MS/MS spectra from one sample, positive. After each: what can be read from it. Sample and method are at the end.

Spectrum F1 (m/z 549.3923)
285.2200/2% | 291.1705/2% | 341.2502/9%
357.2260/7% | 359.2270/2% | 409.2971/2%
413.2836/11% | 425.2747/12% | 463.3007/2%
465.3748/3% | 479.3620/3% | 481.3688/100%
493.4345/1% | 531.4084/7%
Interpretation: Ion formula probably C36H53O4+. This scan alone may not settle the call. Observed at 763 s.

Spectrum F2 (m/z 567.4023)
167.0335/7% C8H7O4+ | 223.0960/42% C12H15O4+ | 235.0959/5% C13H15O4+
239.0908/100% C12H15O5+ | 289.1426/10% C17H21O4+ | 291.1582/18% C17H23O4+
295.1532/68% C16H23O5+ | 307.1524/6% C17H23O5+ | 341.2107/8% C22H29O3+
345.2055/10% C21H29O4+ | 357.2050/29% C22H29O4+ | 359.2204/9% C22H31O4+
363.2158/7% C21H31O5+ | 375.2152/26% C22H31O5+
Interpretation: Tentatively Furoadhyperforin B, CCC(C)C(=O)C12C(=O)C3=C(OC(C(C)(C)O)C3)C(CC=C(C)C)(CC(CC=C(C)C)C1(C)CCC=C(C)C)C2=O or a related isomer (C36H54O5, [M+H]+). Estimated probability 0.52. Observed at 765 s.

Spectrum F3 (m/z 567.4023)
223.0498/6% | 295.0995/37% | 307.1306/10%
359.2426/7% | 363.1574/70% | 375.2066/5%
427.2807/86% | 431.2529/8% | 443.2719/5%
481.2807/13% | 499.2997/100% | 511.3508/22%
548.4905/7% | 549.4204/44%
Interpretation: Ion formula probably C36H55O5+. Some main peaks are unassigned, so the spectrum may be mixed. Observed at 765 s.

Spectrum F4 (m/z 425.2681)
209.0803/3% C11H13O4+ | 219.1011/9% C13H15O3+ | 221.0805/11% C12H13O4+
235.0959/15% C13H15O4+ | 237.1116/7% C13H17O4+ | 285.1477/34% C18H21O3+
289.1425/3% C17H21O4+ | 303.1584/11% C18H23O4+ | 341.2103/43% C22H29O3+ loss of C5H8O
357.2047/9% C22H29O4+ loss of C5H8 | 369.2050/11% C23H29O4+ loss of C4H8 | 407.2575/9% C27H35O3+ loss of H2O
407.3296/6% | 425.2674/100% precursor
Interpretation: Ion formula probably C27H37O4+. Estimated probability 0.68. Observed at 765 s.

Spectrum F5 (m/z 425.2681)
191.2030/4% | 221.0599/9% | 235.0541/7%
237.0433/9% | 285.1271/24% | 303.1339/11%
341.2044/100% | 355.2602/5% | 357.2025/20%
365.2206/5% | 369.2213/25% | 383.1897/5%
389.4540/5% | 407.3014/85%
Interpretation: Ion formula probably C27H37O4+. This scan alone may not settle the call. Some main peaks are unassigned, so the spectrum may be mixed. Observed at 765 s.

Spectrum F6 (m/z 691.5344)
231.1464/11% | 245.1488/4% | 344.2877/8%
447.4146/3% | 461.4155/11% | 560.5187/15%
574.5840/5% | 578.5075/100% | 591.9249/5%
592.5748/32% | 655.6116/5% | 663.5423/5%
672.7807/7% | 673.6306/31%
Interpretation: Reads as inorganic or metal-containing ion. Estimated probability 0.65. Observed at 767 s.

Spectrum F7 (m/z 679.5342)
95.0851/2% | 132.1014/5% C6H14NO2+ | 199.1801/29% C11H23N2O+
200.1644/4% | 227.1748/10% C12H23N2O2+ | 245.1855/26% C12H25N2O3+
322.2732/7% C20H36NO2+ | 340.2826/5% C20H38NO3+ | 407.3621/91% C25H47N2O2+
435.3569/100% C26H47N2O3+ | 452.3822/2% | 453.3683/6% C26H49N2O4+
520.4472/3% | 679.5372/8% precursor
Interpretation: Ion formula probably C38H71N4O6+. Estimated probability 0.58. Observed at 769 s.

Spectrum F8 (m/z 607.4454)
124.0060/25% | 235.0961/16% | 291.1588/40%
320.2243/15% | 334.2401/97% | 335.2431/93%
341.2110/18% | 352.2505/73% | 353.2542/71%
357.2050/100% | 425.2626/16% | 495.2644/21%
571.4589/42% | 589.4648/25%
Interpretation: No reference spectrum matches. Formula candidates: C38H59N2O4+, score 0.10. Observed at 770 s.

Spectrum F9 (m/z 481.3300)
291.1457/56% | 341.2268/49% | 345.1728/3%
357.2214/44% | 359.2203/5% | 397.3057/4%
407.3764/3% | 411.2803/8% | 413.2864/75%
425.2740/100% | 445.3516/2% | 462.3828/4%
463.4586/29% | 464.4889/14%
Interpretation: Ion formula probably C31H45O4+. This scan alone may not settle the call. Some main peaks are unassigned, so the spectrum may be mixed. Observed at 771 s.

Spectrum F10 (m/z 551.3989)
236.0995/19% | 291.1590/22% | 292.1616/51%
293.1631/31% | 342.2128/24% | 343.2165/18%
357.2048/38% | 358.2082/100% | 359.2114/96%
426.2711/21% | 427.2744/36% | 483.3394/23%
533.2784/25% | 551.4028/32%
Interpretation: Ion formula probably C36H53O4+. The selected precursor is its M+2 isotope peak. Observed at 771 s.

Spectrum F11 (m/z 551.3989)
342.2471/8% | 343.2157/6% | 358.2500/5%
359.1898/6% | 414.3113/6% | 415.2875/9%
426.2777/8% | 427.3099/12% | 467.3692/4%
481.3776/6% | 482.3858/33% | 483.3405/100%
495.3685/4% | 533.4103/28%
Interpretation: Ion formula probably C36H53O4+. The selected precursor is its M+2 isotope peak. Observed at 771 s.

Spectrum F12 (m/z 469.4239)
95.0850/10% C7H11+ | 97.1006/13% C7H13+ | 109.1008/9% C8H13+
111.1164/9% C8H15+ | 121.1009/7% C9H13+ | 135.1165/9% C10H15+
139.1115/8% C9H15O+ | 149.1321/9% C11H17+ | 153.1270/7% C10H17O+
163.1478/7% C12H19+ | 359.3665/7% C26H47+ | 377.3767/16% C26H49O+ loss of C3H8O3
451.4134/13% C29H55O3+ loss of H2O | 469.4244/100% precursor
Interpretation: A weak lead: MG 26:1, C29H56O4, [M+H]+. Estimated probability 0.61. Observed at 771 s.

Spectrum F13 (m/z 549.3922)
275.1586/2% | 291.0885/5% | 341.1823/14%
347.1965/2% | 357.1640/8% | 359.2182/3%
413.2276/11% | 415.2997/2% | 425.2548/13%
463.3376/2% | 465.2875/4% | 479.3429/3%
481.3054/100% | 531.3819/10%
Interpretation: Ion formula probably C36H53O4+. This scan alone may not settle the call. Some main peaks are unassigned, so the spectrum may be mixed. Observed at 772 s.

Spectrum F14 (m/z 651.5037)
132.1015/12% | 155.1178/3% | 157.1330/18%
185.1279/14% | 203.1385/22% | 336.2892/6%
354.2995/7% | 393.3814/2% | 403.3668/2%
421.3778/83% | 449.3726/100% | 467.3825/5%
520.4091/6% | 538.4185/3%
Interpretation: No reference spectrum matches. Formula candidates: C36H67N4O6+, score 0.09. Fragments with one fitting formula: 157.1330 C8H17N2O+, 132.1015 C6H14NO2+. Observed at 772 s.

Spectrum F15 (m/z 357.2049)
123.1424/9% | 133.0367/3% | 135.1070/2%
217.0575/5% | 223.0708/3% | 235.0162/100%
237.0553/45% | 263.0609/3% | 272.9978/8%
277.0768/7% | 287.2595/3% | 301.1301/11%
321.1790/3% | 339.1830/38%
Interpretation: Ion formula C22H29O4+; adduct and structure open. This scan alone may not settle the call. Some main peaks are unassigned, so the spectrum may be mixed. Observed at 773 s.

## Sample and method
Source given for the study: soil microbial community
Acquired on: LTQ Orbitrap Velos Pro
Treatment: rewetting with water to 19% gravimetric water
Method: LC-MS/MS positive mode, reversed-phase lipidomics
Material: arid grassland soil
Time: 20 min after wet-up
Project: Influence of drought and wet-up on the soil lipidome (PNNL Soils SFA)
Keywords: soil lipidomics, drought, wet-up
MassIVE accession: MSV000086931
